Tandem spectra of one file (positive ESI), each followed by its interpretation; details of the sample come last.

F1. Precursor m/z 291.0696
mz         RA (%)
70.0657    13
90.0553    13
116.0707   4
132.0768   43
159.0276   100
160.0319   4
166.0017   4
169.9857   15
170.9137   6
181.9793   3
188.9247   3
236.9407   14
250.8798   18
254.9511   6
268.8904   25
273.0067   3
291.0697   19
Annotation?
[M+Na]+ of C10H12N4O5, probably Inosine, O=c1nc[nH]c2c1ncn2C1OC(CO)C(O)C1O. Confidence 0.77. tR 0.3 min.
Peak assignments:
291.0697 precursor
159.0276 C5H4N4NaO+
132.0768 C4H10N3O2+
90.0553 C3H8NO2+
70.0657 C4H8N+
Possible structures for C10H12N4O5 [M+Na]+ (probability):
Inosine, O=c1nc[nH]c2c1ncn2C1OC(CO)C(O)C1O (0.77)
not listed (0.23)

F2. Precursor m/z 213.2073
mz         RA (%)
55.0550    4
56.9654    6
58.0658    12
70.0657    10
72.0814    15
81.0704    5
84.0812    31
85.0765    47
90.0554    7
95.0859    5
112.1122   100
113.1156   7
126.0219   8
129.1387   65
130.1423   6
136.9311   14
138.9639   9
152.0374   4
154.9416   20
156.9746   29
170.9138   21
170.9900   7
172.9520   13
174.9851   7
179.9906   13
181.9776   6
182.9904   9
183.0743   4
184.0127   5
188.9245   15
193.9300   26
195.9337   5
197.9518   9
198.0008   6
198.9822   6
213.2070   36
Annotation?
Ion formula C11H25N4+; adduct and structure open. This scan alone may not settle the call. Confidence 0.97. tR 0.3 min.
Peak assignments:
213.2070 precursor
129.1387 C7H17N2+
112.1122 C7H14N+
95.0859 C7H11+
85.0765 C4H9N2+
84.0812 C5H10N+
81.0704 C6H9+
72.0814 C4H10N+
70.0657 C4H8N+
58.0658 C3H8N+
55.0550 C4H7+

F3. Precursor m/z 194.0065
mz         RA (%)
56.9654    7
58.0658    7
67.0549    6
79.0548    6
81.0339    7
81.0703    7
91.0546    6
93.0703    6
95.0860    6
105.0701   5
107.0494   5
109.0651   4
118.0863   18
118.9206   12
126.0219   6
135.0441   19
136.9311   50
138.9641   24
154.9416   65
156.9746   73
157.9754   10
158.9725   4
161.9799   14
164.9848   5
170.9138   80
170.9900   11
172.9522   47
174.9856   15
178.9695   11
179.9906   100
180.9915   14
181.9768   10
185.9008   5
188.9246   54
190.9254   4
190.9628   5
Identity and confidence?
Losses from the precursor: CH4O to 161.9799. tR 0.3 min.

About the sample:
Organism or sample type: Mus musculus
Mass spectrometer: Q Exactive
Extract: methanol-water (1:1)
Latitude and longitude as deposited: 35.19 N, 97.44 W
Method: C8 column, positive mode, Q Exactive
Material: heart slices
Study: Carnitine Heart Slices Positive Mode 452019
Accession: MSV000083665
